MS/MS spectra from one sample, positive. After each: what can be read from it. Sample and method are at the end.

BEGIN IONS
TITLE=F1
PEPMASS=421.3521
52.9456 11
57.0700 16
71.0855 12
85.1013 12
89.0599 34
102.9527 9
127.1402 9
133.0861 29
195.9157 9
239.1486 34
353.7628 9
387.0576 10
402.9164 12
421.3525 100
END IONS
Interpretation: C23H49O6+; most likely C23H48O6 as [M+H]+. No structure assigned. Likely class: Organooxygen compounds. It comes off at 4.6 min. Collision energy 21.
Candidates for C23H48O6 [M+H]+, with the chance of each: 2-[2-[2-[2-(2-tridecoxyethoxy)ethoxy]ethoxy]ethoxy]ethanol, CCCCCCCCCCCCCOCCOCCOCCOCCOCCO, p=0.43 | CCCCCCCC(CCCCC)OCCOCCOCCOCCOCCO, p=0.05 | CCCCCCCCC(CCCC)OCCOCCOCCOCCOCCO, p=0.04 | CCCCCCCCCC(CCC)OCCOCCOCCOCCOCCO, p=0.03 | CCC(CCCCCCOCCOCCOCCOCCOCCO)CC(C)C, p=0.03 | something else, p=0.42
Peaks: m/z 57.0700 C4H9+ | m/z 71.0855 C5H11+ | m/z 85.1013 C6H13+ | m/z 239.1486 C10H23O6+ | m/z 421.3525 C23H49O6+ (precursor)

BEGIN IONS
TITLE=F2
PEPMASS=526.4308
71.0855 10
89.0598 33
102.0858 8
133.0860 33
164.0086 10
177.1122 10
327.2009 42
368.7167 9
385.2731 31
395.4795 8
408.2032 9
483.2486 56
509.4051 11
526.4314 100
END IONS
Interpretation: C27H60NO8+; most likely C27H56O8 as [M+NH4]+. No structure assigned. Likely class: Organooxygen compounds. The spectrum may be mixed. It comes off at 4.6 min. Collision energy 21.
Candidates for C27H56O8 [M+NH4]+, with the chance of each: CCCCCCCCCCCCCOCCOCCOCCOCCOCCOCCOCCO, p=0.34 | CC(C)CCCCCCCCCCOCCOCCOCCOCCOCCOCCOCCO, p=0.08 | something else, p=0.58
Peaks: m/z 71.0855 C5H11+ | m/z 327.2009 C14H31O8+ | m/z 509.4051 C27H57O8+ (NH3 lost) | m/z 526.4314 C27H60NO8+ (precursor)

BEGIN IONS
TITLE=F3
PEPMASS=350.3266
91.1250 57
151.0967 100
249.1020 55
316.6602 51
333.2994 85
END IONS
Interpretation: [M+NH4]+ of C19H40O4; a weak lead is 2-[2-(2-tridecoxyethoxy)ethoxy]ethanol, CCCCCCCCCCCCCOCCOCCOCCO or something close to it. Likely class: Organooxygen compounds. It comes off at 4.6 min. Collision energy 21.
Candidates for C19H40O4 [M+NH4]+, with the chance of each: 2-[2-(2-tridecoxyethoxy)ethoxy]ethanol, CCCCCCCCCCCCCOCCOCCOCCO, p=0.68 | something else, p=0.32
Peaks: m/z 151.0967 C6H15O4+ | m/z 333.2994 C19H41O4+ (NH3 lost)

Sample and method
Species: Homo sapiens; human cytomegalovirus
Instrument: Thermo Orbitrap Exploris 240
Preparation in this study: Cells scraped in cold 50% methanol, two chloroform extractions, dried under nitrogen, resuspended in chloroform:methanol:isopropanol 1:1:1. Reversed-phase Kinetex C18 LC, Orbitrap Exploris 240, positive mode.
Treatment: HCMV infection with vehicle (water)
Strain: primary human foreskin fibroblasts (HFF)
Material: cultured primary fibroblast cells
Time: 72 hours post infection
Method: positive mode, reversed phase C18
Title: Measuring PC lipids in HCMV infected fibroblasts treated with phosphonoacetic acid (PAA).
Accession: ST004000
